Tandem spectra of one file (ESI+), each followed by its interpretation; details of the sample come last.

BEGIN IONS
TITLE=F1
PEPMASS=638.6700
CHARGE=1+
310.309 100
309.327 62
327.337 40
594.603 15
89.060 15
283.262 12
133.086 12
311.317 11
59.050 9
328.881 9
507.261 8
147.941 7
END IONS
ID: By mass alone: 89.060 C4H9O2+, 59.050 C3H7O+. No formula scored well. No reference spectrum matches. Retention 368 s.

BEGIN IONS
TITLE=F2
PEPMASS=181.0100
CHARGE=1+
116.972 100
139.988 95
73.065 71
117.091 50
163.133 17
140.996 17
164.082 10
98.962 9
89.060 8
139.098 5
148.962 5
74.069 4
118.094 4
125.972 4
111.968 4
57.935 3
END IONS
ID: No formula scored well. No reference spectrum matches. Retention 370 s.

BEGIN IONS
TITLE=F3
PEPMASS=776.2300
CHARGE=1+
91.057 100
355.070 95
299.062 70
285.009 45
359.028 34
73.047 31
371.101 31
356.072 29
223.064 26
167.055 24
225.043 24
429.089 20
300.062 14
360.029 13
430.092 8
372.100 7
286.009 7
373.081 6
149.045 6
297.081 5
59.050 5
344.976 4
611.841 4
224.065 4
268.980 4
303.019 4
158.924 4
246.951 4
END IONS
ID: Reads as siloxane background ion. Retention 372 s.

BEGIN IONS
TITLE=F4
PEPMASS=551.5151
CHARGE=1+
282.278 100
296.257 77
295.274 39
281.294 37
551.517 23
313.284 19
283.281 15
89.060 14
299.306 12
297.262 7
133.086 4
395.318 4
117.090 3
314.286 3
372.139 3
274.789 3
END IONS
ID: Tentative composition C34H67N2O3+. Retention 373 s.
Annotated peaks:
  551.517 precursor
  313.284 C18H37N2O2+
  299.306 C18H39N2O+
  296.257 C18H34NO2+
  295.274 C18H35N2O+
  282.278 C18H36NO+
  281.294 C18H37N2+

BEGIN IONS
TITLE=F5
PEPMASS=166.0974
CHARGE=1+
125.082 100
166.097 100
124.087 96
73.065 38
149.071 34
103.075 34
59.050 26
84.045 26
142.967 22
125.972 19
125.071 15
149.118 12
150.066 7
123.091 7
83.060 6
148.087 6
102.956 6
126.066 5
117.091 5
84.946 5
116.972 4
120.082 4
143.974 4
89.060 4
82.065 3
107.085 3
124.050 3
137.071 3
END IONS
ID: Ion formula C8H12N3O+; adduct and structure open. Retention 373 s.
Annotated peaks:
  166.097 precursor
  150.066 C7H8N3O+ loss of CH4
  149.071 C8H9N2O+ loss of NH3
  148.087 C8H10N3+ loss of H2O
  126.066 C5H8N3O+ loss of C3H4
  125.071 C6H9N2O+ loss of C2H3N
  124.087 C6H10N3+ loss of C2H2O
  123.091 C7H11N2+ loss of HNCO
  84.045 C4H6NO+ loss of C4H6N2
  83.060 C4H7N2+ loss of C4H5NO
  73.065 C4H9O+ loss of C4H3N3
  59.050 C3H7O+

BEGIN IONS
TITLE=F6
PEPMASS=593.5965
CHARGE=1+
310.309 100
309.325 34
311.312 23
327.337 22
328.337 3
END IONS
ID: [M+H]+ of C38H76N2O2; probably CCCCCCCCCCCCCCCCCC(=O)NCCNC(=O)CCCCCCCCCCCCCCCCC or a near isomer. Likely class: Fatty Acyls. Retention 377 s.
Chance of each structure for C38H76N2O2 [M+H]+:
  0.75 CCCCCCCCCCCCCCCCCC(=O)NCCNC(=O)CCCCCCCCCCCCCCCCC
  0.25 none of these
Annotated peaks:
  327.337 C20H43N2O+
  310.309 C20H40NO+
  309.325 C20H41N2+

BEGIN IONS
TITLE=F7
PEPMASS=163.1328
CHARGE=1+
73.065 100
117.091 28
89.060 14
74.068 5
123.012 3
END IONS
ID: [M+H]+ of C8H18O3, probably Diethylene glycol diethyl ether, CCOCCOCCOCC. Likely class: Organooxygen compounds. Retention 378 s.
Chance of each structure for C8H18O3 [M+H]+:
  0.80 Diethylene glycol diethyl ether, CCOCCOCCOCC
  0.20 none of these
Annotated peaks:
  117.091 C6H13O2+ loss of C2H6O
  89.060 C4H9O2+ (piece *OCCOCC)
  73.065 C4H9O+ (piece *CCOCC)

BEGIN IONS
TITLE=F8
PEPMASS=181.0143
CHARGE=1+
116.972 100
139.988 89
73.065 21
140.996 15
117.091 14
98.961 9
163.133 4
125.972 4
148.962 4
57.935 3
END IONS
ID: Reads as inorganic or metal-containing ion. Retention 380 s.

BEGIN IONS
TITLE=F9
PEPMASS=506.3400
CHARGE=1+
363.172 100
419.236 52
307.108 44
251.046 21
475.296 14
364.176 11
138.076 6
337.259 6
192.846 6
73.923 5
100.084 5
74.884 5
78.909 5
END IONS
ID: Mass differences fit CH5N to 475.296. Tentative formulas, best first: C29H49NO4P+, score 0.22. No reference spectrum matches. Retention 383 s.

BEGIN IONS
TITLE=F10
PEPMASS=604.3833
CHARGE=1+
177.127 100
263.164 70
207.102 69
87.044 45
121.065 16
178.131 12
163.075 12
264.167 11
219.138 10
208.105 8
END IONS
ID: [M+NH4]+ of C34H50O8, probably Cc1cc(CCC(=O)OCCOCCOCCOC(=O)CCc2cc(C)c(O)c(C(C)(C)C)c2)cc(C(C)(C)C)c1O. Likely class: Benzene and substituted derivatives. Retention 384 s.
Chance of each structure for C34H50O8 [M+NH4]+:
  0.85 Cc1cc(CCC(=O)OCCOCCOCCOC(=O)CCc2cc(C)c(O)c(C(C)(C)C)c2)cc(C(C)(C)C)c1O
  0.15 none of these
Annotated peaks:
  263.164 C16H23O3+ (piece *CCOC(=O)CCc1cc(C)c(O)c(C(C)(C)C)c1)
  219.138 C14H19O2+ (piece *C(=O)CCc1cc(C)c(O)c(C(C)(C)C)c1)
  207.102 C12H15O3+
  177.127 C12H17O+ (piece *Cc1cc(C)c(O)c(C(C)(C)C)c1)
  163.075 C10H11O2+
  121.065 C8H9O+
  87.044 C4H7O2+

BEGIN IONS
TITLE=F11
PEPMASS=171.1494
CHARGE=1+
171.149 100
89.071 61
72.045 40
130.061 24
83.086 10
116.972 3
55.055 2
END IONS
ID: Tentatively 3-Cyclohexyl-1,1-dimethylurea, CN(C)C(=O)NC1CCCCC1 (C9H18N2O, [M+H]+). Retention 386 s.
Chance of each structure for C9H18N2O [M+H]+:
  0.53 3-Cyclohexyl-1,1-dimethylurea, CN(C)C(=O)NC1CCCCC1
  0.47 none of these
Annotated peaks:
  171.149 precursor
  89.071 C3H9N2O+ loss of C6H10
  83.086 C6H11+ loss of C3H8N2O
  72.045 C3H6NO+ loss of C6H13N

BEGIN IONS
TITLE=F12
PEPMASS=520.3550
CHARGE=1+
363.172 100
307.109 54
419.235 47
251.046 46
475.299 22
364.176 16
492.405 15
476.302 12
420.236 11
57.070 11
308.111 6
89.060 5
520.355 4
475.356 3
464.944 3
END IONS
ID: Tentatively bis(2,4-ditert-butylphenyl) ethyl phosphate, CCOP(=O)(Oc1ccc(C(C)(C)C)cc1C(C)(C)C)Oc1ccc(C(C)(C)C)cc1C(C)(C)C (C30H47O4P, [M+NH4]+). Retention 389 s.
Chance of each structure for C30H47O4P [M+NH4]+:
  0.66 bis(2,4-ditert-butylphenyl) ethyl phosphate, CCOP(=O)(Oc1ccc(C(C)(C)C)cc1C(C)(C)C)Oc1ccc(C(C)(C)C)cc1C(C)(C)C
  0.34 none of these
Annotated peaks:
  520.355 precursor
  476.302 C28H45O4P+•
  475.299 C28H44O4P+ loss of C2H7N
  419.235 C24H36O4P+
  363.172 C20H28O4P+
  307.109 C16H20O4P+
  251.046 C12H12O4P+
  57.070 C4H9+

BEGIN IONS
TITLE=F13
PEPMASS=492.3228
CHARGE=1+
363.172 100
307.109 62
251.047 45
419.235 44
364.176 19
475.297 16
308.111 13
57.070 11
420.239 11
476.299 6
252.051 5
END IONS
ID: Tentatively bis(2,4-ditert-butylphenyl) hydrogen phosphate, CC(C)(C)c1ccc(OP(=O)(O)Oc2ccc(C(C)(C)C)cc2C(C)(C)C)c(C(C)(C)C)c1 (C28H43O4P, [M+NH4]+). Likely class: Organic phosphoric acids and derivatives. Retention 390 s.
Chance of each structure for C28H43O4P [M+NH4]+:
  0.64 bis(2,4-ditert-butylphenyl) hydrogen phosphate, CC(C)(C)c1ccc(OP(=O)(O)Oc2ccc(C(C)(C)C)cc2C(C)(C)C)c(C(C)(C)C)c1
  0.04 bis(2,6-ditert-butylphenyl) hydrogen phosphate, CC(C)(C)c1cccc(C(C)(C)C)c1OP(=O)(O)Oc1c(C(C)(C)C)cccc1C(C)(C)C
  0.03 bis(3,5-ditert-butylphenyl) hydrogen phosphate, CC(C)(C)c1cc(OP(=O)(O)Oc2cc(C(C)(C)C)cc(C(C)(C)C)c2)cc(C(C)(C)C)c1
  0.29 none of these
Annotated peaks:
  475.297 C28H44O4P+ loss of NH3
  419.235 C24H36O4P+ loss of C4H11N
  363.172 C20H28O4P+
  307.109 C16H20O4P+
  251.047 C12H12O4P+
  57.070 C4H9+

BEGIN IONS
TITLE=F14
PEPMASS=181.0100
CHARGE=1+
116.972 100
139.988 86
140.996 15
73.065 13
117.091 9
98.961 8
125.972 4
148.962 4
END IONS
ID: Reads as inorganic or metal-containing ion. A better scan would help confirm this. Retention 390 s.

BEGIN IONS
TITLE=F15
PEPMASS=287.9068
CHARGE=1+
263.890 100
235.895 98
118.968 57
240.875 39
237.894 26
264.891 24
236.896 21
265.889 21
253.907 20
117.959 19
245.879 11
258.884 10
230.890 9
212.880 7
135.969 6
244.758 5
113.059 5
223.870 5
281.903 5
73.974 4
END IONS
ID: Reads as inorganic or metal-containing ion. Retention 392 s.

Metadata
Organism: Rattus norvegicus
Mass spectrometer: Q Exactive
Material: feces
Title: ONR RatStudy
Keywords: Sleep Deprivation
